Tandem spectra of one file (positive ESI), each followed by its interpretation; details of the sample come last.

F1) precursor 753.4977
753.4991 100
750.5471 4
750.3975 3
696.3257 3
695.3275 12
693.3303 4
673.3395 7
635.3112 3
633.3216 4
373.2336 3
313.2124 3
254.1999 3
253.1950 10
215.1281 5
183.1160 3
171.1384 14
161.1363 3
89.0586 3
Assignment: Ion formula probably C36H74NaO14+. This ion alone may not settle the call. Eluted at 5.9 min.

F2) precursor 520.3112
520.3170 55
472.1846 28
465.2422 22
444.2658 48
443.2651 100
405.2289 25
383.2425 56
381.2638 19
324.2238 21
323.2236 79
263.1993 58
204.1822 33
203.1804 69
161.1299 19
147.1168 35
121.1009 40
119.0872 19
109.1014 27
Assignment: Small ions: 147.1168 C11H15+, 121.1009 C9H13+, 109.1014 C8H13+. Eluted at 5.8 min.

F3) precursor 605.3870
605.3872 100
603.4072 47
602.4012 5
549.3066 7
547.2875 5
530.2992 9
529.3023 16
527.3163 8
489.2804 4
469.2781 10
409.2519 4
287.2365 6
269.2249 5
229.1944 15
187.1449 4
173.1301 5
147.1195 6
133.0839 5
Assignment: Ion formula C29H58NaO11+; adduct and structure open. This ion alone may not settle the call. Eluted at 5.9 min.

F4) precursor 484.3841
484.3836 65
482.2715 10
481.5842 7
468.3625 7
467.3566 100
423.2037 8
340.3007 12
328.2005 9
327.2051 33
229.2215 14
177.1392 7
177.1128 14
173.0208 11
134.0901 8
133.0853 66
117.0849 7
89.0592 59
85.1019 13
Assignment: Losses from the precursor: NH3 to 467.3566. Ion formula probably C24H54NO8+. A better scan would help confirm this. Eluted at 5.9 min.
Chance of each structure for C24H50O8 [M+NH4]+: CCCCCCCCCCOCCOCCOCCOCCOCCOCCOCCO 24%; something else 76%

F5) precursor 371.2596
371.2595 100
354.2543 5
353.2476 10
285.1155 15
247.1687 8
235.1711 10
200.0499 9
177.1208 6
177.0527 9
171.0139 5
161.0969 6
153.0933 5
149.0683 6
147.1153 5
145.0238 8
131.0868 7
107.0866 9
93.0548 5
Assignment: Losses from the precursor: H2O to 353.2476. Ion formula C24H35O3+; adduct and structure open. A better scan would help confirm this. Eluted at 5.8 min.

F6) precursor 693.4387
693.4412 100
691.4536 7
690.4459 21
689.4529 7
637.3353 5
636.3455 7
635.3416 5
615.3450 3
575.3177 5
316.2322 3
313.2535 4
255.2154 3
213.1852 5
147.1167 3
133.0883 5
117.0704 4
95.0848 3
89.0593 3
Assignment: Small ions: 147.1167 C11H15+, 117.0704 C9H9+, 95.0848 C7H11+, 89.0593 C4H9O2+. Eluted at 5.9 min.

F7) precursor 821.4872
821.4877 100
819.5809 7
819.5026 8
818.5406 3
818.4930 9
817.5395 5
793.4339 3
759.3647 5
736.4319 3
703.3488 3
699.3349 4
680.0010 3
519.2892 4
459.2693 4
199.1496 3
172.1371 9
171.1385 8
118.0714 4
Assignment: Ion formula probably C39H74NaO16+. This ion alone may not settle the call. Eluted at 5.8 min.

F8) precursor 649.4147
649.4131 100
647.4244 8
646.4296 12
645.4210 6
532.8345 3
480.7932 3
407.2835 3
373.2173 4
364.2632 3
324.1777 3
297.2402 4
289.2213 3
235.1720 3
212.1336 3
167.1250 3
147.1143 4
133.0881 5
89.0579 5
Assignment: Ion formula C31H62NaO12+; adduct and structure open. This ion alone may not settle the call. Eluted at 5.9 min.

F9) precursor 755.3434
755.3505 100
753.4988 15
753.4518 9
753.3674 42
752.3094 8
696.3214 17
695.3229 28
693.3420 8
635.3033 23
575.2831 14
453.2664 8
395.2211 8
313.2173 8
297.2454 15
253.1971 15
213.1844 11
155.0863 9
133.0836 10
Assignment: Losses from the precursor: C2H4O2 to 695.3229, C6H12O6 to 575.2831. Ion formula probably C35H56NaO16+. This ion alone may not settle the call. Eluted at 5.9 min.

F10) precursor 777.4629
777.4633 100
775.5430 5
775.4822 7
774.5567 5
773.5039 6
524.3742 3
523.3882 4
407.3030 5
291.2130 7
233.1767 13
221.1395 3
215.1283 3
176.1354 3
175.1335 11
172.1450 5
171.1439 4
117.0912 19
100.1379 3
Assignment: Ion formula probably C37H70NaO15+. This ion alone may not settle the call. Eluted at 5.8 min.

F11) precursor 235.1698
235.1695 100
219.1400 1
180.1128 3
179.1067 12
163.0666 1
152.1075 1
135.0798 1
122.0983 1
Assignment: Losses from the precursor: C4H8 to 179.1067. C15H23O2+; most likely C15H22O2 as [M+H]+. No structure assigned. A better scan would help confirm this. Eluted at 5.9 min.

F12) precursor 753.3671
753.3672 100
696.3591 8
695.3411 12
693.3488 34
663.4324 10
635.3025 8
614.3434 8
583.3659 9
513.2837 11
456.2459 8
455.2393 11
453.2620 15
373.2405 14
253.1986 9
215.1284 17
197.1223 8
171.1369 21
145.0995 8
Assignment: Losses from the precursor: C2H4O2 to 693.3488. Ion formula probably C36H58NaO15+. A better scan would help confirm this. Eluted at 5.8 min.

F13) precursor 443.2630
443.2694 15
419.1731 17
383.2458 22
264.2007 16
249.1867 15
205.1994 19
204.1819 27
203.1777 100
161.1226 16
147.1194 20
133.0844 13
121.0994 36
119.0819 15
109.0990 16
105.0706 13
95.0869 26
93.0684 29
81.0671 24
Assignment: Ion formula probably C23H39O8+. A better scan would help confirm this. Much of the strong signal is not assigned to this ion. Eluted at 5.8 min.

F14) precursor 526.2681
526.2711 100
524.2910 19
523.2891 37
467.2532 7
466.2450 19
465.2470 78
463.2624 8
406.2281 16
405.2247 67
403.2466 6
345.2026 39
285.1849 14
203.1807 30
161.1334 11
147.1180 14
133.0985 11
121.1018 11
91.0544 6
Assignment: Losses from the precursor: C2H4O2 to 466.2450. Small ions: 121.1018 C9H13+, 91.0544 C7H7+. Eluted at 5.8 min.

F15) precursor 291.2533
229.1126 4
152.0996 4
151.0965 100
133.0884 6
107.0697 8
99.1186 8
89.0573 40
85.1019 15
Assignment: C16H35O4+; most likely C16H34O4 as [M+H]+. No structure assigned. A better scan would help confirm this. Eluted at 5.9 min.
Chance of each structure for C16H34O4 [M+H]+: 2-[2-(2-decoxyethoxy)ethoxy]ethanol, CCCCCCCCCCOCCOCCOCCO 24%; something else 76%

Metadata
Organism or sample type: Homo sapiens
Mass spectrometer: maXis
Study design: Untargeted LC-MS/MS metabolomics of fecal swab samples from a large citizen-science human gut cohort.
Material: feces
Extract: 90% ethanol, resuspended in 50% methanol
Clinical group: unhealthy (not otherwise specified)
Study: AmericanGut3K dataset
MassIVE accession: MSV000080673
